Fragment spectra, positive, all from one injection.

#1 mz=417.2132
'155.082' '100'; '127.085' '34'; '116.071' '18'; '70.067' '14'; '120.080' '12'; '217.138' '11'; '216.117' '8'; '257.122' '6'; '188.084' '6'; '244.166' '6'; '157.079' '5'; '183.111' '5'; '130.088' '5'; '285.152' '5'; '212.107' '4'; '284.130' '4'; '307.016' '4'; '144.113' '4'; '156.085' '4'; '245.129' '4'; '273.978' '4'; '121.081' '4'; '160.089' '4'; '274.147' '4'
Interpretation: Ion formula probably C21H29N4O5+. Confidence 0.58. RT = 2.5 min.
Candidates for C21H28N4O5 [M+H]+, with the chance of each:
- NC(Cc1ccccc1)C(=O)N1CCCC1C(=O)NCC(=O)N1CCCC1C(=O)O 21%
- NCC(=O)N1CCCC1C(=O)NC(Cc1ccccc1)C(=O)N1CCCC1C(=O)O (in silico) 4%
- not listed 75%
Peaks:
- m/z 285.152 C12H21N4O4+
- m/z 284.130 C17H18NO3+
- m/z 257.122 C10H17N4O4+
- m/z 245.129 C14H17N2O2+
- m/z 244.166 C11H22N3O3+
- m/z 212.107 C14H14NO+
- m/z 183.111 C9H15N2O2+
- m/z 155.082 C7H11N2O2+
- m/z 144.113 C6H14N3O+
- m/z 127.085 C6H11N2O+
- m/z 120.080 C8H10N+
- m/z 116.071 C5H10NO2+
- m/z 70.067 C4H8N+

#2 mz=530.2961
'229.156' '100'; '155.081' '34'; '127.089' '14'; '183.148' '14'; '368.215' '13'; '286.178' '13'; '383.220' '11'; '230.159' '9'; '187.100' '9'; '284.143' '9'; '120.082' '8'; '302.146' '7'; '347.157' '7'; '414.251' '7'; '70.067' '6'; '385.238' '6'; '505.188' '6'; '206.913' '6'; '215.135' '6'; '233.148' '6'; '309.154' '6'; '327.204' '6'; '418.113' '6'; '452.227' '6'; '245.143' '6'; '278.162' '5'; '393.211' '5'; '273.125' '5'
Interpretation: Ion formula probably C27H40N5O6+. Confidence 0.58. RT = 2.6 min.
Candidates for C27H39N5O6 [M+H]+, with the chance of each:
- CCC(C)C(NC(=O)C1CCCN1C(=O)C(Cc1ccccc1)NC(=O)C1CCCN1C(=O)CN)C(=O)O 31%
- not listed 69%
Peaks:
- m/z 452.227 C24H30N5O4+
- m/z 414.251 C22H32N5O3+
- m/z 347.157 C18H23N2O5+
- m/z 309.154 C14H21N4O4+
- m/z 233.148 C10H21N2O4+
- m/z 229.156 C11H21N2O3+
- m/z 155.081 C7H11N2O2+
- m/z 120.082 C8H10N+
- m/z 70.067 C4H8N+

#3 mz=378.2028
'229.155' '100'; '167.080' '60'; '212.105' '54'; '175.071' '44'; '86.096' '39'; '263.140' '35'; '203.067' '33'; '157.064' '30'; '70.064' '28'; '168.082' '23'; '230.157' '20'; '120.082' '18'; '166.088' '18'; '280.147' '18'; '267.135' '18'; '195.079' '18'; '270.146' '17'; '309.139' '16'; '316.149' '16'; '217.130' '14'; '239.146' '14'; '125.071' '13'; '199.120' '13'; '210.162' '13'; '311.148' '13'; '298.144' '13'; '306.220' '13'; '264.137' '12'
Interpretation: Probably not a sample metabolite as such: magnesium adduct ion, MgC18H30N2O5+. Confidence 0.60. RT = 2.6 min

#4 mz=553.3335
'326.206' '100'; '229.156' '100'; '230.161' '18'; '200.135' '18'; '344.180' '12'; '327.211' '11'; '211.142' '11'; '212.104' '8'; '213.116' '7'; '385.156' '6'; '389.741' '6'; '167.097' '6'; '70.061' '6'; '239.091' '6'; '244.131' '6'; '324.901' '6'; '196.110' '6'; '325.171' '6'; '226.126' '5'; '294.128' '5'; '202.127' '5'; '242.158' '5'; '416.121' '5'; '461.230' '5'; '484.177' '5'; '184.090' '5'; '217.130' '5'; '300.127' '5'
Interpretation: Tentatively CCC(C)C(NC(=O)C(N)CC(N)=O)C(=O)N1CCCC1C(=O)N1CCCC1C(=O)NC(CC(C)C)C(=O)O or a related isomer (C26H44N6O7, [M+H]+). Likely class: Polypeptides. This scan alone may not settle the call. Confidence 0.52. RT = 2.7 min.
Candidates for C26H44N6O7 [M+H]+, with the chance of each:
- CCC(C)C(NC(=O)C(N)CC(N)=O)C(=O)N1CCCC1C(=O)N1CCCC1C(=O)NC(CC(C)C)C(=O)O 28%
- CCC(C)C(NC(=O)C1CCCN1C(=O)C1CCCN1C(=O)C(NC(=O)C(N)CC(N)=O)C(C)CC)C(=O)O (in silico) 8%
- not listed 64%
Peaks:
- m/z 344.180 C15H26N3O6+
- m/z 325.171 C11H25N4O7+
- m/z 229.156 C11H21N2O3+
- m/z 217.130 C8H17N4O3+
- m/z 212.104 C9H14N3O3+

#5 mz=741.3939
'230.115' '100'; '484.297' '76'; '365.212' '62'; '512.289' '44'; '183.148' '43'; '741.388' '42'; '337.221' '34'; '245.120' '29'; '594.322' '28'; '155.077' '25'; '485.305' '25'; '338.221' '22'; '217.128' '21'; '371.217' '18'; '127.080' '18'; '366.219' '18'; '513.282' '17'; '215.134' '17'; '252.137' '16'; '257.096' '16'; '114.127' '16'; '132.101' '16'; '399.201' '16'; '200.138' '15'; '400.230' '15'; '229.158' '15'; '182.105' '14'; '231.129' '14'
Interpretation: Ion formula probably C36H53N8O9+. Confidence 0.58. RT = 2.7 min.
Candidates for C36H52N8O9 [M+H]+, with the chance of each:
- CCC(C)C(NC(=O)C1CCCN1C(=O)CNC(=O)C1CCCN1C(=O)C(N)Cc1ccccc1)C(=O)N1CCCC1C(=O)NC(CC(N)=O)C(=O)O 21%
- not listed 79%
Peaks:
- m/z 741.388 C36H53N8O9+ (precursor)
- m/z 252.137 C17H18NO+
- m/z 229.158 C16H21O+
- m/z 200.138 C9H18N3O2+
- m/z 183.148 C10H19N2O+
- m/z 114.127 C7H16N+

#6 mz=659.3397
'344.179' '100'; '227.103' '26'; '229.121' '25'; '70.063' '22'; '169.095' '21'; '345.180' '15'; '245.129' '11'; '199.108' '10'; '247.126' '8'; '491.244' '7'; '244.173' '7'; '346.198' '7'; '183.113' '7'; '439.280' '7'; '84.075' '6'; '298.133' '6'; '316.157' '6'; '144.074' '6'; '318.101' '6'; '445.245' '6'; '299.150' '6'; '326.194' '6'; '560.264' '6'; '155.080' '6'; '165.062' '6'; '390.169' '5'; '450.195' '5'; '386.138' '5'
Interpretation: Ion formula probably C32H47N6O9+. Confidence 0.58. RT = 2.7 min.
Candidates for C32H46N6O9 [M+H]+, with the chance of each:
- CC(NC(=O)C1CCCN1)C(=O)NC(Cc1ccccc1)C(=O)N1CCCC1C(=O)NC(CCCCNC(=O)CCC(=O)O)C(=O)O (in silico) 11%
- CC(NC(=O)C(N)C(C)C)C(=O)N1CCCC1C(=O)NC(Cc1ccccc1)C(=O)N1CCCC1C(=O)NC(CCC(=O)O)C(=O)O 3%
- not listed 86%
Peaks:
- m/z 560.264 C28H38N3O9+
- m/z 386.138 C19H20N3O6+
- m/z 247.126 C10H19N2O5+
- m/z 245.129 C14H17N2O2+
- m/z 199.108 C9H15N2O3+
- m/z 183.113 C9H15N2O2+

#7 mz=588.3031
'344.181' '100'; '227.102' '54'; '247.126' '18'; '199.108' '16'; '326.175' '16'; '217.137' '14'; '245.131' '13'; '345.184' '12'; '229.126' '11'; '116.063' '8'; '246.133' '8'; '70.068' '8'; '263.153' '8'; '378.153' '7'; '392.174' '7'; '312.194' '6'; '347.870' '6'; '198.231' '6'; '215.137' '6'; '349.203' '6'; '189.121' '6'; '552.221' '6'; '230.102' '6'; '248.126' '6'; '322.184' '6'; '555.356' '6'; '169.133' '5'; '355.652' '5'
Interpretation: Ion formula probably C29H42N5O8+. Confidence 0.58. RT = 2.7 min.
Candidates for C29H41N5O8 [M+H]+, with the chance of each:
- CC(C)C(NC(=O)C(CCC(=O)O)NC(=O)C1CCCN1C(=O)C1CCCN1C(=O)C(N)Cc1ccccc1)C(=O)O (in silico) 11%
- not listed 89%
Peaks:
- m/z 378.153 C19H24NO7+
- m/z 247.126 C10H19N2O5+
- m/z 227.102 C10H15N2O4+
- m/z 199.108 C9H15N2O3+
- m/z 169.133 C9H17N2O+

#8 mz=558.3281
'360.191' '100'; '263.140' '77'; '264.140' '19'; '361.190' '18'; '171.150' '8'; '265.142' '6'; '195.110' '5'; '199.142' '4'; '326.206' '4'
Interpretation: [M+H]+ of C29H43N5O6; probably CC(C)C(N)C(=O)NC(C(=O)N1CCCC1C(=O)N1CCCC1C(=O)NC(Cc1ccccc1)C(=O)O)C(C)C or a near isomer. Confidence 0.76. RT = 2.8 min.
Candidates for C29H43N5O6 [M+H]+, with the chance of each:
- CC(C)C(N)C(=O)NC(C(=O)N1CCCC1C(=O)N1CCCC1C(=O)NC(Cc1ccccc1)C(=O)O)C(C)C 76%
- not listed 24%
Peaks:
- m/z 361.190 C18H25N4O4+
- m/z 264.140 C18H18NO+
- m/z 195.110 C5H15N4O4+
- m/z 171.150 C9H19N2O+

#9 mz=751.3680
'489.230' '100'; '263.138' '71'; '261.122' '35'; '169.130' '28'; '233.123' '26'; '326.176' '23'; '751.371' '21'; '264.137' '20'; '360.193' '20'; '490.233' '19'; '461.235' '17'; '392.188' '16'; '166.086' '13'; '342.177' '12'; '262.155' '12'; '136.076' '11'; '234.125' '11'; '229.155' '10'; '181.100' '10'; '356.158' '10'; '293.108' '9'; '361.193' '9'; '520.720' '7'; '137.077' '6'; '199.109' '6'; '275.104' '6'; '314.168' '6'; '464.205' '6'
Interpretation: [M+H]+ of C38H50N6O10; probably CC(C)C(NC(=O)C1CCCN1C(=O)C(N)Cc1ccc(O)cc1)C(=O)NC(CCC(=O)O)C(=O)N1CCCC1C(=O)NC(Cc1ccccc1)C(=O)O or a near isomer. Confidence 0.73. RT = 2.8 min.
Candidates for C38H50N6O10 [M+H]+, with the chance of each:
- CC(C)C(NC(=O)C1CCCN1C(=O)C(N)Cc1ccc(O)cc1)C(=O)NC(CCC(=O)O)C(=O)N1CCCC1C(=O)NC(Cc1ccccc1)C(=O)O 73%
- not listed 27%
Peaks:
- m/z 751.371 C38H51N6O10+ (precursor)
- m/z 326.176 C20H24NO3+
- m/z 262.155 C14H20N3O2+
- m/z 233.123 C8H17N4O4+
- m/z 229.155 C11H21N2O3+
- m/z 199.109 C9H15N2O3+
- m/z 181.100 C14H13+
- m/z 166.086 C9H12NO2+
- m/z 136.076 C8H10NO+

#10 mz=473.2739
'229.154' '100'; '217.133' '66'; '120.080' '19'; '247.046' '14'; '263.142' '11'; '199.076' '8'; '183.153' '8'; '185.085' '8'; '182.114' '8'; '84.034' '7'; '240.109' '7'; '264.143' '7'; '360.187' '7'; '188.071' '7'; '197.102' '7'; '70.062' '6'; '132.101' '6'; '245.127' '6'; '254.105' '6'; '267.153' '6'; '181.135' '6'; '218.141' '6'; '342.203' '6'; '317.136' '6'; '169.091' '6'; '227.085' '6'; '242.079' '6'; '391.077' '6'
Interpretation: Ion C25H37N4O5+, likely [M+H]+ of C25H36N4O5; structure open. This scan alone may not settle the call. Confidence 0.81. RT = 2.8 min.
Candidates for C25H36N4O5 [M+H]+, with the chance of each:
- CCC(C)C(NC(=O)C1CCCN1C(=O)C(Cc1ccccc1)NC(=O)C1CCCN1)C(=O)O (in silico) 15%
- CC(C)CC(NC(=O)C1CCCN1C(=O)C(Cc1ccccc1)NC(=O)C1CCCN1)C(=O)O (in silico) 3%
- not listed 82%
Peaks:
- m/z 317.136 C18H21O5+
- m/z 263.142 C19H19O+
- m/z 247.046 C10H7N4O4+
- m/z 229.154 C11H21N2O3+
- m/z 227.085 C18H11+
- m/z 217.133 C13H17N2O+
- m/z 199.076 C13H11O2+
- m/z 197.102 C8H13N4O2+
- m/z 188.071 C11H10NO2+
- m/z 182.114 C5H16N3O4+
- m/z 181.135 C10H17N2O+
- m/z 120.080 C8H10N+

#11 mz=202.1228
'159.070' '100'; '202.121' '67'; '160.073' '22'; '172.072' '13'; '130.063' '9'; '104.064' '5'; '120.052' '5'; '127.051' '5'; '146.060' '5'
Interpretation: Ion C13H16NO+, likely [M+H]+ of C13H15NO; structure open. Confidence 0.86. RT = 2.9 min.
Candidates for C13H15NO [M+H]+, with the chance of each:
- 2-butyl-1H-quinolin-4-one, CCCCc1cc(=O)c2ccccc2[nH]1 37%
- not listed 63%
Peaks:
- m/z 202.121 C13H16NO+ (precursor)
- m/z 146.060 C9H8NO+
- m/z 130.063 C9H8N+

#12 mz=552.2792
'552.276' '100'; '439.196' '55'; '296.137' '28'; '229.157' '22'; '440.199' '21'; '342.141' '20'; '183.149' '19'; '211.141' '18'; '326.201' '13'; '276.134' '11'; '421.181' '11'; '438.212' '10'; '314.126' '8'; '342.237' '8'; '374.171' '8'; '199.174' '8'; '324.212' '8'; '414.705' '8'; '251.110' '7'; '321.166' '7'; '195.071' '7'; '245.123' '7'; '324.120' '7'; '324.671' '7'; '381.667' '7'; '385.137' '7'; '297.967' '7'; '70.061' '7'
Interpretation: Ion C27H39N5NaO6+, likely [M+Na]+ of C27H39N5O6; structure open. This ion alone may not settle the call. Confidence 0.70. RT = 2.9 min.
Peaks:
- m/z 552.276 C27H39N5NaO6+ (precursor)
- m/z 421.181 C21H26N4NaO4+
- m/z 251.110 C9H16N4NaO3+
- m/z 195.071 C4H11N4O5+
- m/z 183.149 C10H19N2O+

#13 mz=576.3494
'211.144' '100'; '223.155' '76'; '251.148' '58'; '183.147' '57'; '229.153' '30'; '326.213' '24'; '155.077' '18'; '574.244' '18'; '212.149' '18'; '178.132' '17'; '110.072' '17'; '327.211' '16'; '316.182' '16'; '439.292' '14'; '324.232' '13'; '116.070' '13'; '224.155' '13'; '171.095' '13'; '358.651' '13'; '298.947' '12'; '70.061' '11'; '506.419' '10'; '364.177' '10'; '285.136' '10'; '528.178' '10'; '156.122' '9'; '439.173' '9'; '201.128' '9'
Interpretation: Ion formula probably C28H46N7O6+. This scan alone may not settle the call. Confidence 0.63. RT = 2.9 min.
Candidates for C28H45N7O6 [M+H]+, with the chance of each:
- CC(C)CC(NC(=O)C1CCCN1C(=O)C(CC(C)C)NC(=O)C(N)Cc1cnc[nH]1)C(=O)N1CCCC1C(=O)O 9%
- CC(C)CC(N)C(=O)NC(Cc1cnc[nH]1)C(=O)N1CCCC1C(=O)NC(CC(C)C)C(=O)N1CCCC1C(=O)O (in silico) 4%
- CCC(C)C(NC(=O)C1CCCN1C(=O)C(NC(=O)C(N)Cc1cnc[nH]1)C(C)CC)C(=O)N1CCCC1C(=O)O (in silico) 3%
- not listed 84%
Peaks:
- m/z 364.177 C19H26NO6+
- m/z 316.182 C21H22N3+
- m/z 229.153 C11H21N2O3+
- m/z 211.144 C11H19N2O2+
- m/z 201.128 C14H17O+

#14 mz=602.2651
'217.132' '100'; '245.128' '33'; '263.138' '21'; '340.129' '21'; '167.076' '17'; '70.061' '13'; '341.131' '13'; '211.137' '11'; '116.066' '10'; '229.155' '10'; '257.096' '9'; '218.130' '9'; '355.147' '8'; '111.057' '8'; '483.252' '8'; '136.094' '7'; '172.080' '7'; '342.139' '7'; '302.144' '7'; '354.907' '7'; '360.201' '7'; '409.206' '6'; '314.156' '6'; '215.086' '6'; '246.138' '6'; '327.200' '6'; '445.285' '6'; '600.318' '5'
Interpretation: Ion C29H40N5O7S+, likely [M+H]+ of C29H39N5O7S; structure open. This scan alone may not settle the call. Confidence 0.87. RT = 3.0 min.
Candidates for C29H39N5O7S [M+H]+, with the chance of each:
- CSCCC(NC(=O)C1CCC(=O)N1)C(=O)N1CCCC1C(=O)NC(Cc1ccccc1)C(=O)N1CCCC1C(=O)O (in silico) 18%
- not listed 82%
Peaks:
- m/z 246.138 C9H20N5OS+
- m/z 245.128 C14H17N2O2+
- m/z 229.155 C11H21N2O3+
- m/z 217.132 C13H17N2O+
- m/z 172.080 C8H14NOS+
- m/z 111.057 C5H7N2O+

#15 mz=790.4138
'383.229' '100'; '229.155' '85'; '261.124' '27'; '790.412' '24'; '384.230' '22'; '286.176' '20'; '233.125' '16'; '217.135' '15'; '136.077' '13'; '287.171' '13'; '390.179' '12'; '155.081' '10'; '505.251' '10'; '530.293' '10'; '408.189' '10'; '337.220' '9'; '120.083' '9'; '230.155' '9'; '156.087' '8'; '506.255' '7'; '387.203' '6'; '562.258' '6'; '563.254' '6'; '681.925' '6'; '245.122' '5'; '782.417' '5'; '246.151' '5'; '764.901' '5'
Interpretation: Tentatively CCC(C)C(NC(=O)C1CCCN1C(=O)CNC(=O)C1CCCN1C(=O)C(Cc1ccccc1)NC(=O)C1CCCN1C(=O)C(N)Cc1ccc(O)cc1)C(=O)O or a related isomer (C41H55N7O9, [M+H]+). Confidence 0.69. RT = 3.0 min.
Candidates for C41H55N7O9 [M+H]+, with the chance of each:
- CCC(C)C(NC(=O)C1CCCN1C(=O)CNC(=O)C1CCCN1C(=O)C(Cc1ccccc1)NC(=O)C1CCCN1C(=O)C(N)Cc1ccc(O)cc1)C(=O)O 69%
- not listed 31%
Peaks:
- m/z 790.412 C41H56N7O9+ (precursor)
- m/z 563.254 C30H35N4O7+
- m/z 261.124 C14H17N2O3+
- m/z 246.151 C15H20NO2+
- m/z 233.125 C8H17N4O4+
- m/z 230.155 C15H20NO+
- m/z 229.155 C11H21N2O3+
- m/z 217.135 C13H17N2O+
- m/z 156.087 C5H10N5O+
- m/z 155.081 C7H11N2O2+
- m/z 136.077 C8H10NO+

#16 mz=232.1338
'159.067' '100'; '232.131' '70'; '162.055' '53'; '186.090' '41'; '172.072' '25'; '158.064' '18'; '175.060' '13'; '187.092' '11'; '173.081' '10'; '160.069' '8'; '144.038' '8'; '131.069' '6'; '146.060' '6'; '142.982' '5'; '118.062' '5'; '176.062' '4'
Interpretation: Ion C14H18NO2+, likely [M+H]+ of C14H17NO2; structure open. This scan alone may not settle the call. Confidence 0.89. RT = 3.5 min.
Candidates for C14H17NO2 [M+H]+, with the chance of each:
- 1-hydroxy-2-pentylquinolin-4-one, CCCCCc1cc(=O)c2ccccc2n1O 41%
- not listed 59%
Peaks:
- m/z 232.131 C14H18NO2+ (precursor)
- m/z 186.090 C12H12NO+
- m/z 162.055 C9H8NO2+
- m/z 146.060 C9H8NO+

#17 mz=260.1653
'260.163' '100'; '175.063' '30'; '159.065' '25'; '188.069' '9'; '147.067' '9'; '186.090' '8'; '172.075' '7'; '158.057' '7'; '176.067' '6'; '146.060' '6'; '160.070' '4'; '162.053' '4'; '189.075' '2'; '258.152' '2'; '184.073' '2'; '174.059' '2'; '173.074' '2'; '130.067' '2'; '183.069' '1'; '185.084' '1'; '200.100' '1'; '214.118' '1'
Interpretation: Probably not a sample metabolite as such: calcium adduct ion, CaC15H26N+. Confidence 0.70. RT = 3.5 min

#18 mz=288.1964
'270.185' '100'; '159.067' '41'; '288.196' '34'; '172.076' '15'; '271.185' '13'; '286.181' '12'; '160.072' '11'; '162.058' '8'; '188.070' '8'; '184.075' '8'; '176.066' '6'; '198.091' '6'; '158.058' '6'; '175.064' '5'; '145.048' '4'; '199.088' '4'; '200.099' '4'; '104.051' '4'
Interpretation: Ion formula probably C18H26NO2+. This scan alone may not settle the call. Confidence 0.87. RT = 3.9 min.
Peaks:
- m/z 288.196 C18H26NO2+ (precursor)
- m/z 270.185 C18H24NO+
- m/z 188.070 C11H10NO2+
- m/z 172.076 C11H10NO+
- m/z 104.051 C7H6N+

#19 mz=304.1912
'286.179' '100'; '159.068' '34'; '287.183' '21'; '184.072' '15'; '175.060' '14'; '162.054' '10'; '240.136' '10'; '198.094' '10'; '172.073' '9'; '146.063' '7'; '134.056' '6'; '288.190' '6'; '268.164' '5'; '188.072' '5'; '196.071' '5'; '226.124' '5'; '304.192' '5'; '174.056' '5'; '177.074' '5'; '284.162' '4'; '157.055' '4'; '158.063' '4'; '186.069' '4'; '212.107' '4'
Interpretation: Ion formula probably C18H26NO3+. Confidence 0.82. RT = 4.0 min.
Peaks:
- m/z 304.192 C18H26NO3+ (precursor)
- m/z 286.179 C18H24NO2+
- m/z 240.136 C16H18NO+
- m/z 226.124 C15H16NO+
- m/z 188.072 C11H10NO2+
- m/z 174.056 C10H8NO2+
- m/z 162.054 C9H8NO2+

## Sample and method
Sample origin: Pseudomonas aeruginosa
Instrument: microTOF LC
Study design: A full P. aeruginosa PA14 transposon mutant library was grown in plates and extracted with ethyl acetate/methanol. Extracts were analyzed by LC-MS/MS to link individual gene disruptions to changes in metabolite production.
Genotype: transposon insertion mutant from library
Extract: ethyl acetate/methanol
Strain: PA14
Dataset: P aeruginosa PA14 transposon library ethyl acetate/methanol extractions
